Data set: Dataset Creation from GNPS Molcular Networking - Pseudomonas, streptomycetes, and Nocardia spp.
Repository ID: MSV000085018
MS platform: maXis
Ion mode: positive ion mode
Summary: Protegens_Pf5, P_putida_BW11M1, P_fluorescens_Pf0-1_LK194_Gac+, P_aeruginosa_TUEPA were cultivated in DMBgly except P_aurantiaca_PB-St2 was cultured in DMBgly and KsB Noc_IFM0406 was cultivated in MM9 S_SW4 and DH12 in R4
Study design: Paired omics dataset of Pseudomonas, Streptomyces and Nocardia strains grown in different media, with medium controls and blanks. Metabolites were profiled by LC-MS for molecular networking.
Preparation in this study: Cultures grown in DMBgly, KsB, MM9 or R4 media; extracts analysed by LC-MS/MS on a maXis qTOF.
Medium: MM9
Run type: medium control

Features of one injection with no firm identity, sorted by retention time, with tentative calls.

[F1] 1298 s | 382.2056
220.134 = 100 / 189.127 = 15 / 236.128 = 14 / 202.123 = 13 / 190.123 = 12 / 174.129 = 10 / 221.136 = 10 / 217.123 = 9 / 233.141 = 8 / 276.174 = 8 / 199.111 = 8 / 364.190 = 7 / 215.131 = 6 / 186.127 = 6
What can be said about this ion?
Tentative composition C23H28NO4+.
Assigned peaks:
  364.190 C23H26NO3+ loss of H2O
  276.174 C20H22N+
  236.128 C13H18NO3+
  220.134 C13H18NO2+
  217.123 C14H17O2+
  202.123 C13H16NO+
  199.111 C14H15O+
  190.123 C12H16NO+
  189.127 C13H17O+
  186.127 C13H16N+
  174.129 C12H16N+

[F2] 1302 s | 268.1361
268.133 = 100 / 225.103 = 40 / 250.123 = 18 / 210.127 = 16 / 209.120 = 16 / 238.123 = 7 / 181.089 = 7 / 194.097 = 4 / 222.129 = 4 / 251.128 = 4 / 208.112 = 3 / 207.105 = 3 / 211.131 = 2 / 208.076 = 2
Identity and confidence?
Likely formula C17H17NO2 ([M+H]+, ion C17H18NO2+).
Assigned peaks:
  268.133 precursor
  250.123 C17H16NO+ loss of H2O
  238.123 C16H16NO+ loss of CH2O
  222.129 C16H16N+ loss of CH2O2
  210.127 C15H16N+ loss of C2H2O2
  209.120 C15H15N+•
  208.112 C15H14N+ loss of C2H4O2
  208.076 C14H10NO+ loss of C3H8O
  194.097 C14H12N+ loss of C3H6O2
  181.089 C13H11N+•

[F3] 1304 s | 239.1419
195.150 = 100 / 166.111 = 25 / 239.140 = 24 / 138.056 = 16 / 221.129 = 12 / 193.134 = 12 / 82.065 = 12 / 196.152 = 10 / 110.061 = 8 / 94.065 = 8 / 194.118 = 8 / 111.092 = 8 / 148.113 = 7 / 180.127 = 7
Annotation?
Tentative composition C12H19N2O3+.
Assigned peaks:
  239.140 precursor
  221.129 C12H17N2O2+ loss of H2O
  195.150 C11H19N2O+ loss of CO2
  194.118 C11H16NO2+ loss of CH3NO
  193.134 C11H17N2O+ loss of CH2O2
  166.111 C9H14N2O+•
  138.056 C7H8NO2+
  111.092 C6H11N2+
  110.061 C6H8NO+
  94.065 C6H8N+
  82.065 C5H8N+

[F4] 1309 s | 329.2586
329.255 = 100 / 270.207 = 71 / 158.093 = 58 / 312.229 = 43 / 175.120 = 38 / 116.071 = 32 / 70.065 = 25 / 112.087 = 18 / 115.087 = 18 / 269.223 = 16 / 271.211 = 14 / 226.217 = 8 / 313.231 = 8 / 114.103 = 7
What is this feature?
[M+H]+ of C16H32N4O3; a weak lead is C10:0 N-Acyl Arginine, CCCCCCCCCC(=O)NC(CCCNC(=N)N)C(=O)O or something close to it. This structure is predicted, not taken from a compound database.
Assigned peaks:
  329.255 precursor
  312.229 C16H30N3O3+ loss of NH3
  270.207 C15H28NO3+ loss of CH5N3
  269.223 C15H29N2O2+ loss of CH4N2O
  226.217 C14H28NO+
  175.120 C6H15N4O2+
  158.093 C6H12N3O2+
  116.071 C5H10NO2+
  115.087 C5H11N2O+
  114.103 C5H12N3+
  112.087 C5H10N3+
  70.065 C4H8N+
Ranked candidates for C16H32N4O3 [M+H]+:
  0.79 C10:0 N-Acyl Arginine, CCCCCCCCCC(=O)NC(CCCNC(=N)N)C(=O)O (in silico)
  0.21 none of these

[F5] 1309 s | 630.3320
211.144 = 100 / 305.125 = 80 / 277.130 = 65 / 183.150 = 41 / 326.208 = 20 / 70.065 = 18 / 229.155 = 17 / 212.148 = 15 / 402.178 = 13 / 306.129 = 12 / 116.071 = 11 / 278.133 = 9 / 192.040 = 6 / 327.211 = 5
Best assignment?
Fragments with one fitting formula: 116.071 C5H10NO2+, 70.065 C4H8N+. Often a marker: 70.065 (proline immonium); isomers are possible.

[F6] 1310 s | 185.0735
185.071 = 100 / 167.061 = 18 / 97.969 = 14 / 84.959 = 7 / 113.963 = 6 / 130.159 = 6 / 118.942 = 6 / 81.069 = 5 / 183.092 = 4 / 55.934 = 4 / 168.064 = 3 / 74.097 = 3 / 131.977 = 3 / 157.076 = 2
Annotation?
Precursor loses H2O to 167.061, CO to 157.076. Fragments with one fitting formula: 167.061 C11H7N2+.

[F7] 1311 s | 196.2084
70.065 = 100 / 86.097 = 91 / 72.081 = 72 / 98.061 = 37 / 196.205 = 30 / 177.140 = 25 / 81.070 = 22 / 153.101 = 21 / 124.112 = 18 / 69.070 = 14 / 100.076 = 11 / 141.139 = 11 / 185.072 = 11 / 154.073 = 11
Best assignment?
Ranked ion formulas (unconfirmed): C13H26N+ (51% of fragment height). The first would be C13H25N as [M+H]+. Under C13H26N+: peaks explained: 124.112 C8H14N+, 86.097 C5H12N+, 81.070 C6H9+, 72.081 C4H10N+, 70.065 C4H8N+, 69.070 C5H9+.

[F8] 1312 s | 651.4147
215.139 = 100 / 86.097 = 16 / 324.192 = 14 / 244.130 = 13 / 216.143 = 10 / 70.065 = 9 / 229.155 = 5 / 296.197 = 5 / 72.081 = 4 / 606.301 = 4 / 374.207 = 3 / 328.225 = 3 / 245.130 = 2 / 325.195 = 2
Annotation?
Tentative composition C32H55N6O8+.
Assigned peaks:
  324.192 C16H26N3O4+
  296.197 C15H26N3O3+
  244.130 C10H18N3O4+
  229.155 C11H21N2O3+
  215.139 C10H19N2O3+
  86.097 C5H12N+
  72.081 C4H10N+
  70.065 C4H8N+

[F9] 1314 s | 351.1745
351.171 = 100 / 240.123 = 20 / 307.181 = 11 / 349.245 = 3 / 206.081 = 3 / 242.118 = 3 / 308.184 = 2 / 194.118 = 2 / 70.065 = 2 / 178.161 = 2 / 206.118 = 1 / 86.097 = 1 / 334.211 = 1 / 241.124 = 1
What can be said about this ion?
Precursor loses CO2 to 307.181. Fragments with one fitting formula: 86.097 C5H12N+, 70.065 C4H8N+.

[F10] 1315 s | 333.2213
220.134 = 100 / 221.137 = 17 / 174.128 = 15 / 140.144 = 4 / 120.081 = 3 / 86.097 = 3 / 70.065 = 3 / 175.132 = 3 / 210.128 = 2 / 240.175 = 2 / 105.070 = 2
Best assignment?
Ranked ion formulas (unconfirmed): C19H29N2O3+ (59% of fragment height).

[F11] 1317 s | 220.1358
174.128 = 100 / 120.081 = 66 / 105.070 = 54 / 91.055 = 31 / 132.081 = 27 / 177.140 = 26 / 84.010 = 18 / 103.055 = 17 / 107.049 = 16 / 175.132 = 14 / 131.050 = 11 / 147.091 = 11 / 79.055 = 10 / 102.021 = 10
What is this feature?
Likely formula C13H17NO2 ([M+H]+, ion C13H18NO2+).
Assigned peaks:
  174.128 C12H16N+ loss of CH2O2
  132.081 C9H10N+ loss of C4H8O2
  131.050 C9H7O+ loss of C4H11NO
  120.081 C8H10N+
  107.049 C7H7O+
  105.070 C8H9+
  103.055 C8H7+
  91.055 C7H7+
  79.055 C6H7+

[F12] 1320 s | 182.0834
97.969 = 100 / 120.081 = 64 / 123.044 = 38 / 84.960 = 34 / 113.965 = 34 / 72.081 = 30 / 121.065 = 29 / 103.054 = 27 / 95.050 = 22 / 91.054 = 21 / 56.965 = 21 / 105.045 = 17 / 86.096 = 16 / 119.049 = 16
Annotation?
Likely formula C9H11NO3 ([M+H]+, ion C9H12NO3+).

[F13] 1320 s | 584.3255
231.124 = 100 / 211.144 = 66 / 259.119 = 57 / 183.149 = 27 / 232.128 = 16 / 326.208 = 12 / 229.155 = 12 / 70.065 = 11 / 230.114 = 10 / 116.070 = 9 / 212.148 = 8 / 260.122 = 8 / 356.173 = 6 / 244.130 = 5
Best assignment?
Tentative composition C29H42N7O6+.
Assigned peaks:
  259.119 C13H15N4O2+
  244.130 C10H18N3O4+
  231.124 C12H15N4O+
  230.114 C9H16N3O4+
  229.155 C11H21N2O3+
  211.144 C11H19N2O2+
  183.149 C10H19N2O+
  116.070 C5H10NO2+
  70.065 C4H8N+

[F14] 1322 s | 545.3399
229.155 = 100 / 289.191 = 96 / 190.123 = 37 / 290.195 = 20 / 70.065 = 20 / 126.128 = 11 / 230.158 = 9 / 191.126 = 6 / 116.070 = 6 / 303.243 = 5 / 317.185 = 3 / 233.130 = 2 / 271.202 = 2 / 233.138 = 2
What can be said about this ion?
Fragments with one fitting formula: 126.128 C8H16N+, 70.065 C4H8N+. Often a marker: 70.065 (proline immonium); isomers are possible.

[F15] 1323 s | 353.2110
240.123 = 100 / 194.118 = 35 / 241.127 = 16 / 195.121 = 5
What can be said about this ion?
Ranked ion formulas (unconfirmed): C18H29N2O5+ (71% of fragment height).

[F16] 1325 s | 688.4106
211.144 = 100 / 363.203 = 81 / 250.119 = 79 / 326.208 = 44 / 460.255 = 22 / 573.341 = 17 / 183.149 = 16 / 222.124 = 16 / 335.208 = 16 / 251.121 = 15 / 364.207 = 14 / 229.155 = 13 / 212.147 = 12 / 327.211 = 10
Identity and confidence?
Tentative composition C34H54N7O8+.
Assigned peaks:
  460.255 C23H34N5O5+
  326.208 C16H28N3O4+
  250.119 C12H16N3O3+
  229.155 C11H21N2O3+
  222.124 C11H16N3O2+
  211.144 C11H19N2O2+
  183.149 C10H19N2O+

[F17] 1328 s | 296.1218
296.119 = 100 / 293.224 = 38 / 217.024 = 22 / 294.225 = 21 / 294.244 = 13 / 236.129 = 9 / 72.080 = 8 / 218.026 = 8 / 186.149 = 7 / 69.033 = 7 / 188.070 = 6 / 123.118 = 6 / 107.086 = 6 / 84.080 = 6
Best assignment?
No confident match or formula.

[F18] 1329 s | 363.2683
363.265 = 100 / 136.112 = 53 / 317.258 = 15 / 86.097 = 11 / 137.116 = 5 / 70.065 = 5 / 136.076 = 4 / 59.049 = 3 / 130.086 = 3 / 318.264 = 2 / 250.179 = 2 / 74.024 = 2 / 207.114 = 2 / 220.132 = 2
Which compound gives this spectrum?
Likely formula C21H34N2O3 ([M+H]+, ion C21H35N2O3+).
Assigned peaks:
  363.265 precursor
  317.258 C20H33N2O+ loss of CH2O2
  136.112 C9H14N+
  136.076 C8H10NO+
  130.086 C6H12NO2+
  86.097 C5H12N+
  70.065 C4H8N+
  59.049 C3H7O+

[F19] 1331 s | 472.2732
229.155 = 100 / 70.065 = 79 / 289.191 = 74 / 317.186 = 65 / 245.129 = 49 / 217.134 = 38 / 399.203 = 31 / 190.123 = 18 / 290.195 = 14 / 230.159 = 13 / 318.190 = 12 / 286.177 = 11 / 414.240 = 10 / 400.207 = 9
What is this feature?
Fragments with one fitting formula: 70.065 C4H8N+. Often a marker: 70.065 (proline immonium); isomers are possible.

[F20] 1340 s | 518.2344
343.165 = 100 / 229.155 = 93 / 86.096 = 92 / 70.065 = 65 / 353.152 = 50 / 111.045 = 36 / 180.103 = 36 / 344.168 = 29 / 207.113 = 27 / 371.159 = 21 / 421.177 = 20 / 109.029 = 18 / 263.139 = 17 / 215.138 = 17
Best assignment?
Fragments with one fitting formula: 111.045 C6H7O2+, 109.029 C6H5O2+, 86.096 C5H12N+, 70.065 C4H8N+. Often a marker: 86.096 (leucine or isoleucine immonium), 70.065 (proline immonium); isomers are possible.

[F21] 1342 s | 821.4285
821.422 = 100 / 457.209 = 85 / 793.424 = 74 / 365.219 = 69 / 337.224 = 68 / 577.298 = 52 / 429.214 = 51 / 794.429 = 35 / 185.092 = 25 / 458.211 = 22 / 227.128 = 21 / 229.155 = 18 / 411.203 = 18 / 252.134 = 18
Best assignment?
Likely formula C41H56N8O10 ([M+H]+, ion C41H57N8O10+).
Assigned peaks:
  821.422 precursor
  793.424 C40H57N8O9+ loss of CO
  577.298 C27H41N6O8+
  337.224 C17H29N4O3+
  252.134 C12H18N3O3+
  229.155 C11H21N2O3+
  227.128 C12H19O4+
  185.092 C8H13N2O3+

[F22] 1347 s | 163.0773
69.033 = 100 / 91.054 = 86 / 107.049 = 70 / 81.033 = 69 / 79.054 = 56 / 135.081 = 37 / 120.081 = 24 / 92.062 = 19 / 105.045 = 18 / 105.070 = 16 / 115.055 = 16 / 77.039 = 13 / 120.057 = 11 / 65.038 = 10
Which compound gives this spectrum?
Precursor loses CO to 135.081. Ranked ion formulas (unconfirmed): C10H11O2+ (71% of fragment height). Under C10H11O2+: main product ions: 135.081 C9H11O+, 115.055 C9H7+, 107.049 C7H7O+, 105.070 C8H9+, 91.054 C7H7+, 81.033 C5H5O+, 79.054 C6H7+, 77.039 C6H5+, 69.033 C4H5O+.

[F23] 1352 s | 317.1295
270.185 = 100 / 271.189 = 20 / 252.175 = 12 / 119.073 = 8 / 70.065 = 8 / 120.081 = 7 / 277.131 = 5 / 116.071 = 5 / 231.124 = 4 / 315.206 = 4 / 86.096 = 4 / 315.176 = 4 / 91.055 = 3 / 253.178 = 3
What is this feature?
Fragments with one fitting formula: 120.081 C8H10N+, 70.065 C4H8N+.

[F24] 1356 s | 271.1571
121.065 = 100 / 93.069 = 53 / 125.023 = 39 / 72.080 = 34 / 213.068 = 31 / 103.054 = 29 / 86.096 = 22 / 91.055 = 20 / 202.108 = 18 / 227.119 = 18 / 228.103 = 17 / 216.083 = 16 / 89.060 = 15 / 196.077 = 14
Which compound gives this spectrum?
Fragments with one fitting formula: 121.065 C8H9O+, 93.069 C7H9+, 91.055 C7H7+, 86.096 C5H12N+, 72.080 C4H10N+. Often a marker: 91.055 (benzyl or tropylium), 86.096 (leucine or isoleucine immonium); isomers are possible.

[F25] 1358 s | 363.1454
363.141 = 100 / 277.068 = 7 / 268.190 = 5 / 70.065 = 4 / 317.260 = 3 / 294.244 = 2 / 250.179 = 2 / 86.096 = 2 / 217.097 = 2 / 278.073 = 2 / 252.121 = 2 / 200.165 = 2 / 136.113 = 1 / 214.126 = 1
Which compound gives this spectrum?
Fragments with one fitting formula: 86.096 C5H12N+. Often a marker: 86.096 (leucine or isoleucine immonium); isomers are possible.

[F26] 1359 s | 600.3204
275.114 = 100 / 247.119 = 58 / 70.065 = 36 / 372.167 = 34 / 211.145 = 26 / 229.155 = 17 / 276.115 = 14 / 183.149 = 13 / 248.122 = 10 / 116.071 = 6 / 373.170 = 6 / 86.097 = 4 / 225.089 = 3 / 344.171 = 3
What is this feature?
Tentative composition C29H42N7O7+.
Assigned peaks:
  372.167 C18H22N5O4+
  275.114 C13H15N4O3+
  247.119 C12H15N4O2+
  229.155 C11H21N2O3+
  211.145 C11H19N2O2+
  183.149 C10H19N2O+
  116.071 C5H10NO2+
  70.065 C4H8N+

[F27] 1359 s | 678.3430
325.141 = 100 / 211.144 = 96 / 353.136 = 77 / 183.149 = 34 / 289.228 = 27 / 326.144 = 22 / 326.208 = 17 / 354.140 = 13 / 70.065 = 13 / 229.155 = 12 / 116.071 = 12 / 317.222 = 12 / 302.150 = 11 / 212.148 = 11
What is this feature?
Fragments with one fitting formula: 116.071 C5H10NO2+, 70.065 C4H8N+.

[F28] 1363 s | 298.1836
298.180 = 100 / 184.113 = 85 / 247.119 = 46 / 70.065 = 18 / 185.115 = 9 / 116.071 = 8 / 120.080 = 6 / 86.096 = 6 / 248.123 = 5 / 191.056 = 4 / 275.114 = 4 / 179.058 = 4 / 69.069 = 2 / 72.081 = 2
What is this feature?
Fragments with one fitting formula: 116.071 C5H10NO2+, 86.096 C5H12N+, 70.065 C4H8N+. Often a marker: 70.065 (proline immonium); isomers are possible.

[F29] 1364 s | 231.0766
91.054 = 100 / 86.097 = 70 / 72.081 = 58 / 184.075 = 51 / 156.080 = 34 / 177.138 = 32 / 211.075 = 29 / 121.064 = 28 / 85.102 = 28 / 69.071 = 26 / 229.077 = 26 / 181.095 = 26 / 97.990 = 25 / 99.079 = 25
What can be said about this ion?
Fragments with one fitting formula: 156.080 C11H10N+, 91.054 C7H7+. Often a marker: 91.054 (benzyl or tropylium); isomers are possible.
